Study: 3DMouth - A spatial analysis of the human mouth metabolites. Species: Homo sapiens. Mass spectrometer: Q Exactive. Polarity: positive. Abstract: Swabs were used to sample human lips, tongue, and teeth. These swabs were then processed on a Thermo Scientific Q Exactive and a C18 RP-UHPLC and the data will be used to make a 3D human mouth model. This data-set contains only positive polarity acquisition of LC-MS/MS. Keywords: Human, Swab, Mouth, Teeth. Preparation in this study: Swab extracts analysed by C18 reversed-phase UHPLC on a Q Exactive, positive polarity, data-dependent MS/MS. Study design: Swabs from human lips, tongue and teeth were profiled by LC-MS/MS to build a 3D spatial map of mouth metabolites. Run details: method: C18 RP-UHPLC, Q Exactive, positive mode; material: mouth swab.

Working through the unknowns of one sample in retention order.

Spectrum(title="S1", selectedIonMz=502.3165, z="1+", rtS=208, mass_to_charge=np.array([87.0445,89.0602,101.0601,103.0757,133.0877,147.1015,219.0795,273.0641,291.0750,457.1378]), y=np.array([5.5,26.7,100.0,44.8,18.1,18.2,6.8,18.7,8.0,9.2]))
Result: Tentative formulas, best first: C29H44NO6+, score 0.54. Assuming C29H44NO6+: assigned ions: 219.0795 C16H11O+, 147.1015 C7H15O3+, 103.0757 C5H11O2+, 101.0601 C5H9O2+, 87.0445 C4H7O2+.

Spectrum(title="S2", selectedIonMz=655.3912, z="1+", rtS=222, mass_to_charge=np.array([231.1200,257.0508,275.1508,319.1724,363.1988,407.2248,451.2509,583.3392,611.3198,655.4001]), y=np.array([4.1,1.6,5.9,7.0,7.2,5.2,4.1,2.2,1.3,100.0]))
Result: No confident match or formula.

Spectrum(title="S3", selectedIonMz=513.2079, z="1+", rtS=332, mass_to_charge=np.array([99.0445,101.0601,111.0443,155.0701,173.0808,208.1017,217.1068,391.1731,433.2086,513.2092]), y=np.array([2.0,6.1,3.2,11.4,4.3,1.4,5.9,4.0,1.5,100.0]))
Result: Not annotated.

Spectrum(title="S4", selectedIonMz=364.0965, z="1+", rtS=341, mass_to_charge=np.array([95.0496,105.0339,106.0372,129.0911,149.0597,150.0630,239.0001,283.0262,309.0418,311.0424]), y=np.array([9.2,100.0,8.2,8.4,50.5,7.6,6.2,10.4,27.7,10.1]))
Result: Ion C16H18N3O5S+, likely [M+H]+ of C16H17N3O5S; structure open. Confidence 0.81.
Fragment ions: 309.0418: C12H11N3O5S+•; 283.0262: C10H9N3O5S+•; 149.0597: C9H9O2+; 129.0911: C7H13O2+; 105.0339: C7H5O+; 95.0496: C6H7O+

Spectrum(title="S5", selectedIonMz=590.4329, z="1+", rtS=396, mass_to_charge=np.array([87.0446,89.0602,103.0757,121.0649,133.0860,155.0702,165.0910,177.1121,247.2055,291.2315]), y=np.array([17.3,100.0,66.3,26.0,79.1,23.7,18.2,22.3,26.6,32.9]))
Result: Tentatively CCCCCCCCCc1ccc(OCCOCCOCCOCCOCCOCCOCCOCCO)cc1 or a related isomer (C31H56O9, [M+NH4]+). Likely class: Phenol ethers. Confidence 0.51.
Fragment ions: 291.2315: C19H31O2+; 247.2055: C17H27O+; 165.0910: C10H13O2+; 121.0649: C8H9O+; 103.0757: C5H11O2+; 87.0446: C4H7O2+
Candidates for C31H56O9 [M+NH4]+, with the chance of each: CCCCCCCCCc1ccc(OCCOCCOCCOCCOCCOCCOCCOCCO)cc1 30%; CCCCCCC(C)(C)c1ccc(OCCOCCOCCOCCOCCOCCOCCOCCO)cc1 20%; none of these 50%

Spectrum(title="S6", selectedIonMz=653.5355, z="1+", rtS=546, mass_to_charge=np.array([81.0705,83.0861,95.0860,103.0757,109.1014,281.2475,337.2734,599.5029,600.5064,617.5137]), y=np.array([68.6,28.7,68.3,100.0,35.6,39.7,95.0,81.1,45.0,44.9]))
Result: Mass differences fit 2 H2O to 617.5137, 3 H2O to 599.5029. Low-mass fragments fit 109.1014 C8H13+, 95.0860 C7H11+, 83.0861 C6H11+, 81.0705 C6H9+.

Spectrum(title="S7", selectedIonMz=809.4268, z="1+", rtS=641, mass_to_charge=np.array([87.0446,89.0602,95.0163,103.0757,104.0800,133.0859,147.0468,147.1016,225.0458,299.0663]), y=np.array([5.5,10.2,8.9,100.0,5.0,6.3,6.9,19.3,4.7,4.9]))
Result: Low-mass fragments fit 89.0602 C4H9O2+, 87.0446 C4H7O2+.
